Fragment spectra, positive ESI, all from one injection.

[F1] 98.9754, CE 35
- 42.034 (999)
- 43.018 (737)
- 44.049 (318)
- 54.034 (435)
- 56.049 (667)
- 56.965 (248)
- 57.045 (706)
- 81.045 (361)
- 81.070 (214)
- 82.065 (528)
Not annotated. The spectrum may be mixed. RT = 15.3 min

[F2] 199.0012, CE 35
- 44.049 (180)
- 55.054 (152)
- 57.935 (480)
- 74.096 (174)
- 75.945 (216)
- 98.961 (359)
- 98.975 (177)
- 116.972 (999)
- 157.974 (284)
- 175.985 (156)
Reads as inorganic or metal-containing ion. RT = 15.3 min

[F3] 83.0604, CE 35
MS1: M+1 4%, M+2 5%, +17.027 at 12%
- 42.034 (999) = C2H4N+ (loss of C2H3N)
- 56.049 (42) = C3H6N+ (loss of HCN)
- 83.060 (111) = C4H7N2+ (precursor)
Composition C4H7N2+; not identified further. RT = 15.3 min

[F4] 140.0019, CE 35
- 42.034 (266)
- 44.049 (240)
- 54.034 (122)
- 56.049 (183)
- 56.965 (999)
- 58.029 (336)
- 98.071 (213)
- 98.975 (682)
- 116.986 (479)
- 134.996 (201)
Reads as inorganic or metal-containing ion. A better scan would help confirm this. The spectrum may be mixed. RT = 15.3 min

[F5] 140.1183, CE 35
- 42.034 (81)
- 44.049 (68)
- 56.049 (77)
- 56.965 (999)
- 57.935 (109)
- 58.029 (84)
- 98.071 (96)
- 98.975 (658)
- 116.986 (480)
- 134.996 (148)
Composition C7H14N3+; not identified further. Another ion of the same compound would help confirm this. Much of the strong signal is not assigned to this ion. The spectrum may be mixed. RT = 15.4 min

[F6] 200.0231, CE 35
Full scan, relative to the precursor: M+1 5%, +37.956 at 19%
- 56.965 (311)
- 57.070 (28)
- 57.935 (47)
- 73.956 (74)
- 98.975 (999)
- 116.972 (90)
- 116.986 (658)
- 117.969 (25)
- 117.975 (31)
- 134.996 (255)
Reads as inorganic or metal-containing ion. RT = 15.4 min

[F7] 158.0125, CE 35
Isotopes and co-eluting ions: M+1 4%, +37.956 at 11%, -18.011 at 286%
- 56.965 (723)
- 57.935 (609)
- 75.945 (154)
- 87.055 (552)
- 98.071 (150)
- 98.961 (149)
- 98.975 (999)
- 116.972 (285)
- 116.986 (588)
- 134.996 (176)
Reads as inorganic or metal-containing ion. A better scan would help confirm this. RT = 15.4 min

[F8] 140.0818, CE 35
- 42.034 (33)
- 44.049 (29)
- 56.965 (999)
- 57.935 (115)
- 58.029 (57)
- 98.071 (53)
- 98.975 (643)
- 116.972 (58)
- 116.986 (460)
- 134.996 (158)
Ion formula probably C6H10N3O+. Much of the strong signal is not assigned to this ion. The spectrum may be mixed. RT = 15.4 min

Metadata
Species: Homo sapiens
Instrument: Thermo Orbitrap Fusion Lumos Tribrid
Material: CAR-T cells
Method: HILIC positive mode
Treatment: rapamycin (mTOR inhibitor)
Health: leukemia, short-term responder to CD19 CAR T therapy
This injection: outcome: Short term responders
Title: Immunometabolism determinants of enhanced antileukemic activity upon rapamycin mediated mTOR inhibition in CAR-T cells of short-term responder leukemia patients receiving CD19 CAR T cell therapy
